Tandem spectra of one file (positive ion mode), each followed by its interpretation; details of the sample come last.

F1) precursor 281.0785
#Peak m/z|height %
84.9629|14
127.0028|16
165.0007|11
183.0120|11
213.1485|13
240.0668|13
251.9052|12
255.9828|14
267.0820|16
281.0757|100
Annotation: Ion formula C15H14NaO4+; adduct and structure open. This ion alone may not settle the call. Some main peaks are unassigned, so the spectrum may be mixed. Eluted at 3.5 min.

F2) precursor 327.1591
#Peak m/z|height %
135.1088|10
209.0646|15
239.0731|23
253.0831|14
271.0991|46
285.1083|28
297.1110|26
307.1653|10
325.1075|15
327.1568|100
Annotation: Best ion formula, uncertain: C20H23O4+. Eluted at 3.5 min.

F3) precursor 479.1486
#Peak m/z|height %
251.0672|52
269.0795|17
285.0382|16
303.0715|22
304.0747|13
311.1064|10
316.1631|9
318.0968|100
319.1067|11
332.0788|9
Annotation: Best ion formula, uncertain: C21H28NaO11+. A better scan would help confirm this. Estimated probability 0.76. Eluted at 3.6 min.
Fragment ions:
- 251.0672 = C14H12NaO3+
- 269.0795 = C14H14NaO4+
- 285.0382 = C13H10NaO6+ (loss of C8H18O5)
- 303.0715 = C12H15O9+ (loss of C9H13NaO2)

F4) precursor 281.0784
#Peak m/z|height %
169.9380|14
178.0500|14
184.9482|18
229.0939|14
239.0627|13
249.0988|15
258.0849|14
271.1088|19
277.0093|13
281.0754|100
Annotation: Best ion formula, uncertain: C15H14NaO4+. This ion alone may not settle the call. Some main peaks are unassigned, so the spectrum may be mixed. Eluted at 3.6 min.

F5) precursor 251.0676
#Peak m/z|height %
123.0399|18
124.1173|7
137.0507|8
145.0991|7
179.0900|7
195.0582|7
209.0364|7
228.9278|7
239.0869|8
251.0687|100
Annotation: Best ion formula, uncertain: C14H12NaO3+. This ion alone may not settle the call. Eluted at 3.6 min.

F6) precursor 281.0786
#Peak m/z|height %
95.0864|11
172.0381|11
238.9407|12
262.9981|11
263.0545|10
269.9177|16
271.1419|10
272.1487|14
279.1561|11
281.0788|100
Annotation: Ion formula C15H14NaO4+; adduct and structure open. This ion alone may not settle the call. Eluted at 3.6 min.

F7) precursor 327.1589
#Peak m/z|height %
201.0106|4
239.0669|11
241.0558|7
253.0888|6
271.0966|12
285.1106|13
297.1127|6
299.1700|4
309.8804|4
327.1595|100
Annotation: Best ion formula, uncertain: C20H23O4+. Eluted at 3.6 min.

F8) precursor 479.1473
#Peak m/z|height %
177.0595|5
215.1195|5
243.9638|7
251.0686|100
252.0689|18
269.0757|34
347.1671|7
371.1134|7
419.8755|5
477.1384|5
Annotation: Ion formula C28H24NaO6+; adduct and structure open. A better scan would help confirm this. Estimated probability 0.93. Eluted at 3.7 min.
Fragment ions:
- 269.0757 = C14H14NaO4+

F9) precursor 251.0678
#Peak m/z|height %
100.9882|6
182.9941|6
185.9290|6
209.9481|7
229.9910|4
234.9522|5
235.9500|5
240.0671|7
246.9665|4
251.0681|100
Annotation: Ion formula C14H12NaO3+; adduct and structure open. This ion alone may not settle the call. Eluted at 3.8 min.

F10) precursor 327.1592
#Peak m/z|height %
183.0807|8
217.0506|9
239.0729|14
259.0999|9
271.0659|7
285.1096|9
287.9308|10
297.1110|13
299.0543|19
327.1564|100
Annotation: Best ion formula, uncertain: C20H23O4+. Eluted at 3.8 min.

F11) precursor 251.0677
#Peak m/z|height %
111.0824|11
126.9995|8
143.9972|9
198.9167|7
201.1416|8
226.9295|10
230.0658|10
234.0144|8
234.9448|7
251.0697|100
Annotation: Ion formula C14H12NaO3+; adduct and structure open. This ion alone may not settle the call. Eluted at 3.8 min.

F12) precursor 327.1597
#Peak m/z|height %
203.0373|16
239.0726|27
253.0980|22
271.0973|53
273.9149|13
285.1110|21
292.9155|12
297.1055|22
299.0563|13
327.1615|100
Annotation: Best ion formula, uncertain: C20H23O4+. Eluted at 3.8 min.

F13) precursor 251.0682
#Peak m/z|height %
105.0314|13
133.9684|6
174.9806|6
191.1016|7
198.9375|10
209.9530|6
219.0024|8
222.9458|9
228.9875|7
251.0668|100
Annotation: Ion formula C14H12NaO3+; adduct and structure open. This ion alone may not settle the call. Eluted at 3.8 min.

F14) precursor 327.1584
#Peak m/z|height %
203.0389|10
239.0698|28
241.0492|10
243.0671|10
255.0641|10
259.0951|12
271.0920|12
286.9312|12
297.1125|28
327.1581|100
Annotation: Ion formula C20H23O4+; adduct and structure open. Eluted at 3.8 min.

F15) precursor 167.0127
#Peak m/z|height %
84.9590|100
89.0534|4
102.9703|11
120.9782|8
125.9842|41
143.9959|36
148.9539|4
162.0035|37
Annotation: Reads as inorganic or metal-containing ion. Estimated probability 0.80. Eluted at 3.8 min.

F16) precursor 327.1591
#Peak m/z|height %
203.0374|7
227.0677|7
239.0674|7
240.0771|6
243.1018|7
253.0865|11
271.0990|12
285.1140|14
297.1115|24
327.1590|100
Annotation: Ion C20H23O4+, likely [M+H]+ of C20H22O4; structure open. Eluted at 3.8 min.

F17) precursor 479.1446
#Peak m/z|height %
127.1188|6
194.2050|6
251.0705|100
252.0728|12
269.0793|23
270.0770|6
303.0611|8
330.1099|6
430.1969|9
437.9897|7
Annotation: Ion formula C28H24NaO6+; adduct and structure open. A better scan would help confirm this. Estimated probability 0.95. Eluted at 3.9 min.
Fragment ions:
- 251.0705 = C16H11O3+
- 303.0611 = C17H12NaO4+ (loss of C11H12O2)

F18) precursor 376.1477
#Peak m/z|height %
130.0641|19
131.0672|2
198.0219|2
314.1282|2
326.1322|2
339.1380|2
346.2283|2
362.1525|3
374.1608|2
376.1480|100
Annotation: Ion C18H22N3O6+, likely [M+H]+ of C18H21N3O6; structure open. A better scan would help confirm this. Estimated probability 0.73. Eluted at 3.9 min.
Possible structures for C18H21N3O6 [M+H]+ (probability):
- CC(NC(=O)CCC(NC(=O)Cc1c[nH]c2ccccc12)C(=O)O)C(=O)O (in silico) (8%)
- CCOC(=O)C(NC(=O)C(Cc1c[nH]c2ccccc12)=NO)C(=O)OCC (3%)
- none of these (89%)
Fragment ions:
- 130.0641 = C9H8N+
- 326.1322 = C14H20N3O6+ (loss of C4H2)
- 376.1480 = C18H22N3O6+ precursor

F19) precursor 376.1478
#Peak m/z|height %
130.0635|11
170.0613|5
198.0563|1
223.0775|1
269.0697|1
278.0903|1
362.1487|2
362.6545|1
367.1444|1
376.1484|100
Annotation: Ion C18H22N3O6+, likely [M+H]+ of C18H21N3O6; structure open. A better scan would help confirm this. Estimated probability 0.73. Eluted at 3.9 min.
Possible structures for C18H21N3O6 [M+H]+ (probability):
- CC(NC(=O)CCC(NC(=O)Cc1c[nH]c2ccccc12)C(=O)O)C(=O)O (in silico) (8%)
- CCOC(=O)C(NC(=O)C(Cc1c[nH]c2ccccc12)=NO)C(=O)OCC (3%)
- none of these (89%)
Fragment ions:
- 130.0635 = C9H8N+
- 170.0613 = C11H8NO+
- 198.0563 = C12H8NO2+ (loss of C6H14N2O4)
- 278.0903 = C16H12N3O2+ (loss of C2H10O4)
- 376.1484 = C18H22N3O6+ precursor

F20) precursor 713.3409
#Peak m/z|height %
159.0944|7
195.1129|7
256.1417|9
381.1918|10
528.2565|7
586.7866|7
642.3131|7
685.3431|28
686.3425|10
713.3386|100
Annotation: Ion C37H45N8O7+, likely [M+H]+ of C37H44N8O7; structure open. Likely class: Carboxylic acids and derivatives. A better scan would help confirm this. Estimated probability 0.91. Eluted at 4.0 min.
Possible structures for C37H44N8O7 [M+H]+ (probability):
- CC1NC(=O)CNC(=O)CNC(=O)C(Cc2ccccc2)NC(=O)C(Cc2c[nH]c3ccccc23)NC(=O)C2CCCN2C(=O)C2CCCN2C1=O (in silico) (19%)
- none of these (81%)
Fragment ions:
- 195.1129 = C10H15N2O2+
- 685.3431 = C36H45N8O6+ (loss of CO)
- 713.3386 = C37H45N8O7+ precursor

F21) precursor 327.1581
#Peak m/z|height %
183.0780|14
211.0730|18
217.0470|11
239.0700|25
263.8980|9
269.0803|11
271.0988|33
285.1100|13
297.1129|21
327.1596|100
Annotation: Ion C20H23O4+, likely [M+H]+ of C20H22O4; structure open. Eluted at 4.0 min.

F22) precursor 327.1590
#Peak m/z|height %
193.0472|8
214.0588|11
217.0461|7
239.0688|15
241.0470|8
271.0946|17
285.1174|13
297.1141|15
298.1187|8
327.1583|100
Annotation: Best ion formula, uncertain: C20H23O4+. Eluted at 4.0 min.

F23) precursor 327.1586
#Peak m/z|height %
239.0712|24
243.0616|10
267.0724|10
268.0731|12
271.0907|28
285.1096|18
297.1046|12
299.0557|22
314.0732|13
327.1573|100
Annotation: Best ion formula, uncertain: C20H23O4+. Eluted at 4.1 min.

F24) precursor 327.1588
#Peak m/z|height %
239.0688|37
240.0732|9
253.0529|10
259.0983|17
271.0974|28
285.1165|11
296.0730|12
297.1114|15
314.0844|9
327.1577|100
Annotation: Ion formula C20H23O4+; adduct and structure open. Eluted at 4.1 min.

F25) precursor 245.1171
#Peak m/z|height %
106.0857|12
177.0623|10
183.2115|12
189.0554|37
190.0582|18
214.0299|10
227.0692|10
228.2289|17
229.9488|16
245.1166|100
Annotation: [M+H]+ of C15H16O3; a weak lead is Osthole, COc1ccc2ccc(=O)oc2c1CC=C(C)C or something close to it. Eluted at 4.2 min.

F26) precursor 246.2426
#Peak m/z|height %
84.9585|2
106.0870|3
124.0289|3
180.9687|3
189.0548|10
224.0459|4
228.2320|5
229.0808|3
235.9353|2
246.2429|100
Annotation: Best ion formula, uncertain: C14H32NO2+. Eluted at 4.2 min.

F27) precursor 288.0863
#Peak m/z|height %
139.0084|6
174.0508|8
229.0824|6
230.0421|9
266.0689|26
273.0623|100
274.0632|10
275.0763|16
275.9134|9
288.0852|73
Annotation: Ion C15H14NO5+, likely [M+H]+ of C15H13NO5; structure open. A better scan would help confirm this. Estimated probability 0.93. Eluted at 4.2 min.

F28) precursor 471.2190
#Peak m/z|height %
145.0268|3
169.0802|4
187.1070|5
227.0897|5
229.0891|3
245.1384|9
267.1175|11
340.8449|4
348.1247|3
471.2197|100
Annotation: Ion formula C21H36NaO10+; adduct and structure open. A better scan would help confirm this. Eluted at 4.2 min.

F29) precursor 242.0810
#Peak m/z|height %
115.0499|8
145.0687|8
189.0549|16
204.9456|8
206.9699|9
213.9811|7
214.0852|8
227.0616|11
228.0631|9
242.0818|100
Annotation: Best ion formula, uncertain: C14H12NO3+. Eluted at 4.2 min.

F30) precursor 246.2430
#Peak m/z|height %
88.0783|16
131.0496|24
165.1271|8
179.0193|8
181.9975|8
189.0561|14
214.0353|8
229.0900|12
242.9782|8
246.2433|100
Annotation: Best ion formula, uncertain: C14H32NO2+. Eluted at 4.2 min.

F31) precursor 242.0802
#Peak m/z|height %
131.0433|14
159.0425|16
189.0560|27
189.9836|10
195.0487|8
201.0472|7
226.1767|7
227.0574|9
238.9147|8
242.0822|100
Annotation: Ion formula C14H12NO3+; adduct and structure open. A better scan would help confirm this. Eluted at 4.2 min.

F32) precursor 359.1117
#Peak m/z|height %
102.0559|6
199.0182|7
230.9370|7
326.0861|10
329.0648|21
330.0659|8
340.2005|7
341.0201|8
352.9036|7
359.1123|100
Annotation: Best ion formula, uncertain: C19H19O7+. Eluted at 4.2 min.

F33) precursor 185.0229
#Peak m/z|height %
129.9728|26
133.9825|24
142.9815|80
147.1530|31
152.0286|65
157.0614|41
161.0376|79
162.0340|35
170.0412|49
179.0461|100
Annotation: No formula scored well. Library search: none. Eluted at 4.3 min.

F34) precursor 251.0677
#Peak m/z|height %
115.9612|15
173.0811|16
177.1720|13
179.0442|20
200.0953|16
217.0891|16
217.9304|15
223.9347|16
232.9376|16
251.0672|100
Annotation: Ion formula C14H12NaO3+; adduct and structure open. This ion alone may not settle the call. Some main peaks are unassigned, so the spectrum may be mixed. Eluted at 4.3 min.

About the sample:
Species: Citrus sinensis
Mass spectrometer: maXis 4G
Preparation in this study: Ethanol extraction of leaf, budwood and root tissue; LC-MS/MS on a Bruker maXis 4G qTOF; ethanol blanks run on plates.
Extract: ethanol
Study: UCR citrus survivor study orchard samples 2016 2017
